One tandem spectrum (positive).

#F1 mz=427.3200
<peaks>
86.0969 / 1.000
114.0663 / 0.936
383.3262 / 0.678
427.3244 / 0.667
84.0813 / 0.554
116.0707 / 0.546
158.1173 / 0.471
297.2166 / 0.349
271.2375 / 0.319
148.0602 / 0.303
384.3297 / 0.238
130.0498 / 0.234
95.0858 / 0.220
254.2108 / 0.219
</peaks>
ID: Fragments with one fitting formula: 130.0498 C5H8NO3+, 116.0707 C5H10NO2+, 95.0858 C7H11+, 86.0969 C5H12N+, 84.0813 C5H10N+. Commonly read as 86.0969 (leucine or isoleucine immonium), 84.0813 (lysine or pipecolate immonium), though other structures fit. It comes off at 3.8 min.

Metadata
Sample origin: Homo sapiens
Instrument: Q Exactive
Preparation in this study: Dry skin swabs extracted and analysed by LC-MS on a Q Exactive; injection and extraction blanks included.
Sample: time: 16 days since placement; clinical group: post rupture; material: skin swab, left hip (dry swab)
Title: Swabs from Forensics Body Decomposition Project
Keywords: Corpse, Swab, Decomposition
MassIVE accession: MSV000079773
